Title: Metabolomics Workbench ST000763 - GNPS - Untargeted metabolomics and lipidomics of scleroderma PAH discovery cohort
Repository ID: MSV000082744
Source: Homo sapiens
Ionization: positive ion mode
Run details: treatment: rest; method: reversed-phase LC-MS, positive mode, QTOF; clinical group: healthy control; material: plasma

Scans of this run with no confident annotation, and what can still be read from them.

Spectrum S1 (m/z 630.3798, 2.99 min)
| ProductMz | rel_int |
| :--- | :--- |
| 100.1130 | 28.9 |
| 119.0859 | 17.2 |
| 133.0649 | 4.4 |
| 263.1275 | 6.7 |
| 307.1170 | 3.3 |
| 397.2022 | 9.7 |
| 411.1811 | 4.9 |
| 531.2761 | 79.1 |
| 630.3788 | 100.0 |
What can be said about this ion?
Formula candidates: C39H52NO6+ (93% of fragment height). By mass alone: 119.0859 C9H11+, 100.1130 C6H14N+.

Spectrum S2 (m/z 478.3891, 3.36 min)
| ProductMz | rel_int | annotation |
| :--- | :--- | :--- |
| 88.0777 | 64.4 |  |
| 88.1131 | 100.0 | C5H14N+ |
| 267.0076 | 3.7 |  |
| 329.2459 | 4.1 |  |
| 425.3431 | 4.7 | C29H45O2+ (loss of 2 H2O + NH3) |
| 436.2434 | 4.8 |  |
Identity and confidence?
Tentative composition C29H52NO4+. A better scan would help confirm this. Confidence 0.86.

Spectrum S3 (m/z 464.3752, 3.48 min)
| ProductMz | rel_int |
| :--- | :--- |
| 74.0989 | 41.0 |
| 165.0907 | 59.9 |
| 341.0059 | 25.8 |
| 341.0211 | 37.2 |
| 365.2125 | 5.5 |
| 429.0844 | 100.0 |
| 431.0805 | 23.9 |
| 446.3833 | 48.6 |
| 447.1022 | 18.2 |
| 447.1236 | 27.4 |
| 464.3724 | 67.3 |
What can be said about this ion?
Tentative composition C28H50NO4+. A better scan would help confirm this. Much of the strong signal is not assigned to this ion.

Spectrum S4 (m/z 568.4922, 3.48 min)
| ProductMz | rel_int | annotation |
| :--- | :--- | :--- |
| 100.1113 | 4.5 |  |
| 107.0826 | 4.7 |  |
| 243.2086 | 6.6 |  |
| 279.2308 | 35.6 | C18H31O2+ |
| 385.3453 | 3.8 |  |
| 433.3692 | 5.4 |  |
| 479.4199 | 10.0 |  |
| 487.4509 | 5.0 | C33H59O2+ (loss of CH7NO3) |
| 497.4379 | 40.5 | C34H57O2+ (loss of H9NO3) |
| 515.4479 | 35.7 | C34H59O3+ (loss of 2 H2O + NH3) |
| 533.4521 | 100.0 |  |
| 551.3782 | 4.6 |  |
| 551.4699 | 34.7 | C34H63O5+ (loss of NH3) |
| 568.4877 | 43.8 | C34H66NO5+ precursor |
Annotation?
Ion C34H66NO5+, likely [M+NH4]+ of C34H62O5; structure open. A better scan would help confirm this. Confidence 0.84.

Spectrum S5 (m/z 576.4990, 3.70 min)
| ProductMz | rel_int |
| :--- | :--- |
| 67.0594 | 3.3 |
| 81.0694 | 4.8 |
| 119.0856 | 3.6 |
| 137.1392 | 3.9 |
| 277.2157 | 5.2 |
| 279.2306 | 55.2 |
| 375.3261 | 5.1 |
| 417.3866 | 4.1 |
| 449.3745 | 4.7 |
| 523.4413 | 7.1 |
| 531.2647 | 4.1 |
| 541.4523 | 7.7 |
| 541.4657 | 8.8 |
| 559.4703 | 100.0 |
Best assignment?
Formula candidates: C36H66NO4+ (66% of fragment height). If right, neutral C36H62O4, [M+NH4]+. Under C36H66NO4+: main product ions: 559.4703 C36H63O4+, 541.4657 C36H61O3+, 375.3261 C25H43O2+, 279.2306 C18H31O2+, 277.2157 C18H29O2+, 81.0694 C6H9+.

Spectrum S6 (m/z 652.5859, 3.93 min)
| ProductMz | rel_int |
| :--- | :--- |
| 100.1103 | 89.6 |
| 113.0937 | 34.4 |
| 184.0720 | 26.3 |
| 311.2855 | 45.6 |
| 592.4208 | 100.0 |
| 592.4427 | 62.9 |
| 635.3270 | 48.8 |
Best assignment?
Tentative composition C40H78NO5+. A better scan would help confirm this.

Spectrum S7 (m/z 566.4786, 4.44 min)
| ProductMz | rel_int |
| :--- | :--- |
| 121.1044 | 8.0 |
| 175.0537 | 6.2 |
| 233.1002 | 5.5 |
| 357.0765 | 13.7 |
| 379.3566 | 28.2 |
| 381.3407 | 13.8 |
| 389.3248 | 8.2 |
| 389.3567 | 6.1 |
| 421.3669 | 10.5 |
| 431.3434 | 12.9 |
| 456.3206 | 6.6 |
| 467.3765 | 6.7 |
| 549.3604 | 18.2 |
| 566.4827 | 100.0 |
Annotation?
Tentative composition C34H64NO5+. A better scan would help confirm this.

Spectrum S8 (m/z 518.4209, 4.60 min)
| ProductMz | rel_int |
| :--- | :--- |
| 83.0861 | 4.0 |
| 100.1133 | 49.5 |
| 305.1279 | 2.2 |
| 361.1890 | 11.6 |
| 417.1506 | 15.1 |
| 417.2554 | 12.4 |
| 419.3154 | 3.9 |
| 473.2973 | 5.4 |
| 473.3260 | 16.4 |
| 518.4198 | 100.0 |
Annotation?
By mass alone: 100.1133 C6H14N+, 83.0861 C6H11+.

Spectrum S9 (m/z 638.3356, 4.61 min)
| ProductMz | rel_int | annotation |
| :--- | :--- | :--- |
| 215.1432 | 3.3 |  |
| 223.0518 | 7.6 | C11H12O3P+ |
| 271.2061 | 8.1 | C19H27O+ |
| 279.1148 | 9.3 | C15H20O3P+ |
| 335.1775 | 12.9 |  |
| 397.0605 | 3.5 |  |
| 453.1223 | 14.0 | C21H27O7P2+ |
| 509.1838 | 33.9 | C25H35O7P2+ |
| 565.2468 | 38.1 | C29H43O7P2+ (loss of C4H11N) |
| 621.3085 | 100.0 | C33H51O7P2+ (loss of NH3) |
| 638.3351 | 13.0 | C33H54NO7P2+ precursor |
What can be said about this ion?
Tentative composition C33H54NO7P2+. Confidence 0.59.
Chance of each structure for C33H50O7P2 [M+NH4]+: CC(C)(C)c1ccc(OP2OCC3(CO2)COP(=O)(Oc2ccc(C(C)(C)C)cc2C(C)(C)C)OC3)c(C(C)(C)C)c1 (0.39) | other (0.61)

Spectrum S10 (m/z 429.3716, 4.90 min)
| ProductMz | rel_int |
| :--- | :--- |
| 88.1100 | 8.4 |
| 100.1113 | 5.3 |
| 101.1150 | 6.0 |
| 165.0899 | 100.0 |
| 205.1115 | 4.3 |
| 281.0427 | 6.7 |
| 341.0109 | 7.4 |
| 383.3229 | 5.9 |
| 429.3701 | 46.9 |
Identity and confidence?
Composition C29H49O2+; not identified further. A better scan would help confirm this.

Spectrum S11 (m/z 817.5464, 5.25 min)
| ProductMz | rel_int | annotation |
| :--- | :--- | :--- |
| 217.1576 | 14.2 |  |
| 219.1743 | 79.8 | C15H23O+ |
| 260.1637 | 7.6 |  |
| 346.1762 | 14.9 | C18H24N3O4+ |
| 508.2857 | 3.0 |  |
| 564.3441 | 56.3 | C33H46N3O5+ |
| 576.2665 | 4.0 |  |
| 632.3330 | 19.4 | C36H46N3O7+ |
| 688.3934 | 25.4 | C40H54N3O7+ |
| 744.4539 | 9.6 |  |
| 759.5529 | 3.8 |  |
| 782.5126 | 27.7 | C48H68N3O6+ (loss of H2O + NH3) |
| 800.5124 | 3.6 |  |
| 817.5460 | 100.0 | C48H73N4O7+ precursor |
Annotation?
Ion C48H73N4O7+, likely [M+NH4]+ of C48H69N3O7; structure open. Class: Benzene and substituted derivatives. Confidence 0.74.
Chance of each structure for C48H69N3O7 [M+NH4]+: CC(C)(C)c1cc(Cn2c(=O)n(Cc3cc(C(C)(C)C)c(O)c(C(C)(C)C)c3)c(=O)n(C(O)c3cc(C(C)(C)C)c(O)c(C(C)(C)C)c3)c2=O)cc(C(C)(C)C)c1O (in silico) (0.12) | CC(C)(C)c1cc(Cn2c(=O)n(Cc3cc(C(C)(C)C)c(O)c(C(C)(C)C)c3)c(=O)n(Cc3cc(C(C)(C)C)c(O)c(C(C)(C)CO)c3)c2=O)cc(C(C)(C)C)c1O (in silico) (0.04) | other (0.84)

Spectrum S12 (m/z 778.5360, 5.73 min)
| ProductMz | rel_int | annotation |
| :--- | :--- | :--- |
| 146.9819 | 1.2 | C2H5NaO4P+ |
| 184.0737 | 0.9 |  |
| 573.4886 | 2.8 |  |
| 595.4683 | 12.4 |  |
| 719.4614 | 14.1 | C39H69NaO8P+ (loss of C3H9N) |
| 778.5347 | 100.0 | C42H78NNaO8P+ precursor |
Which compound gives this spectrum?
Tentative composition C42H78NNaO8P+. Class: Glycerophospholipids. Confidence 0.51.

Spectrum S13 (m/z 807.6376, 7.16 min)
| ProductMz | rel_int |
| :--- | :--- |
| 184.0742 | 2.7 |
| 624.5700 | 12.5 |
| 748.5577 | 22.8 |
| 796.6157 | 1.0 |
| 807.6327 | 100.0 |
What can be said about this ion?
Composition C45H89N2NaO6P+; not identified further.

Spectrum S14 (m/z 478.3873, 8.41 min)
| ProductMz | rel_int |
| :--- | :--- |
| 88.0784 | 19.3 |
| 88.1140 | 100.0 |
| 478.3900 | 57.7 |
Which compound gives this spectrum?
Tentative composition C29H52NO4+. A better scan would help confirm this. Much of the strong signal is not assigned to this ion.

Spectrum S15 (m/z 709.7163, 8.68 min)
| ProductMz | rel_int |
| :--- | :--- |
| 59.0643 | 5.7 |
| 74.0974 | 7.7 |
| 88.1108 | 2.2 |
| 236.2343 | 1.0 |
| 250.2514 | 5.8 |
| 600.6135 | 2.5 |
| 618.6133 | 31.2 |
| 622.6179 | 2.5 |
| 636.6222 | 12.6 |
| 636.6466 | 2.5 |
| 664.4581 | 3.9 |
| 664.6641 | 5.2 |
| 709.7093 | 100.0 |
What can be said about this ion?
Losses from the precursor: C2H7N to 664.6641. By mass alone: 74.0974 C4H12N+.

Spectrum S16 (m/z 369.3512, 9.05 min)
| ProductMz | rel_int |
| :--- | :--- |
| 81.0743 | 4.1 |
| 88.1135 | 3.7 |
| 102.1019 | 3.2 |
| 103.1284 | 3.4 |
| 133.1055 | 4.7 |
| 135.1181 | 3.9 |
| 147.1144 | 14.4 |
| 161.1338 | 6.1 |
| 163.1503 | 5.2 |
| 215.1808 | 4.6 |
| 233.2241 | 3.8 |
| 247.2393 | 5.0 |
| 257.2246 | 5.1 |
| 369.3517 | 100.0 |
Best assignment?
Composition C27H45+; not identified further.

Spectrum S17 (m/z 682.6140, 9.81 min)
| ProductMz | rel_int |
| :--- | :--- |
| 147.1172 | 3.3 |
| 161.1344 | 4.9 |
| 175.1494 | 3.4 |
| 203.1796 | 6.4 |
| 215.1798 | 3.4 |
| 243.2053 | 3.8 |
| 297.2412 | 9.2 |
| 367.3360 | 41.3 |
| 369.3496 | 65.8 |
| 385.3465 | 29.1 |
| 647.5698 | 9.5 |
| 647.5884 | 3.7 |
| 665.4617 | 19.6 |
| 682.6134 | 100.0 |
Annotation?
Tentative composition C45H80NO3+.

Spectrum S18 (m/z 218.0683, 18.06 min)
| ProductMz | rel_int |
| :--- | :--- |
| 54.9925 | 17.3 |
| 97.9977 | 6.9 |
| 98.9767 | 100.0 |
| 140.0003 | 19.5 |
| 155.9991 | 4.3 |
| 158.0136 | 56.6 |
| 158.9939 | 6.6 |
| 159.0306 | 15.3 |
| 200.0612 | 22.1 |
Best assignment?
Probably not a sample metabolite as such: calcium adduct ion, CaC5H17NO4Na+. Confidence 0.55.

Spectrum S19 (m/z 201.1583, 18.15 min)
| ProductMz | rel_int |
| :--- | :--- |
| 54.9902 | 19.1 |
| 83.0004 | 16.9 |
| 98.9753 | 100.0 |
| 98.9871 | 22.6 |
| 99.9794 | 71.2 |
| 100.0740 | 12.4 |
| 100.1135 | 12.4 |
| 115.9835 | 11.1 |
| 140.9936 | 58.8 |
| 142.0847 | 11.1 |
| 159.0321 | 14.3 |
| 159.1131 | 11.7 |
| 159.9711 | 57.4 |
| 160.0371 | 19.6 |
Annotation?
Losses from the precursor: C3H6 to 159.1131, C3H9N to 142.0847.

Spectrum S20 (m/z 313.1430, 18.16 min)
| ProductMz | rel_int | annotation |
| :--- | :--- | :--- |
| 91.0559 | 98.1 |  |
| 149.0235 | 100.0 | C8H5O3+ |
| 192.8802 | 7.1 |  |
| 205.0858 | 27.5 | C12H13O3+ |
| 252.9979 | 5.4 |  |
| 296.1492 | 5.8 |  |
| 313.1462 | 36.0 | C19H21O4+ precursor |
Which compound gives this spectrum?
[M+H]+ of C19H20O4; probably Benzyl butyl phthalate, CCCCOC(=O)c1ccccc1C(=O)OCc1ccccc1 or a near isomer. Class: Benzene and substituted derivatives. A better scan would help confirm this. Confidence 0.80.
Chance of each structure for C19H20O4 [M+H]+: Benzyl butyl phthalate, CCCCOC(=O)c1ccccc1C(=O)OCc1ccccc1 (0.80) | other (0.20)

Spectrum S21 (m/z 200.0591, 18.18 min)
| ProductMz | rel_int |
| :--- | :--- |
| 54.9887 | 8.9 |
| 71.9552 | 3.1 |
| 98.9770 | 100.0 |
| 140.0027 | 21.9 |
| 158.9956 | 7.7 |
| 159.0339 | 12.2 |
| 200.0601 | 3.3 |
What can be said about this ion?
Probably not a sample metabolite as such: calcium adduct ion, CaC7H14NO3+. Confidence 0.58.

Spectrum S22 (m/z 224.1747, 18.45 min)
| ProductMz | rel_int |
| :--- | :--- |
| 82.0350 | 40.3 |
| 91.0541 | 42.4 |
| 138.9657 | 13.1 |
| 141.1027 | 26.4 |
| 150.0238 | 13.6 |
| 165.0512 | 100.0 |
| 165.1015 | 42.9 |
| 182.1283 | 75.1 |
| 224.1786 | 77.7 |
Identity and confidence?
Losses from the precursor: C3H6 to 182.1283, C3H9N to 165.1015. By mass alone: 91.0541 C7H7+. Possible markers: 91.0541 (benzyl or tropylium).

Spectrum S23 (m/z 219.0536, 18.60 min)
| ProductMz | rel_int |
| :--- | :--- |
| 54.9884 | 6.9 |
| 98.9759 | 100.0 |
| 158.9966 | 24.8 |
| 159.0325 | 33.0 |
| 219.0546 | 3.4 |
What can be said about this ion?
Reads as metal adduct ion. Confidence 0.60.
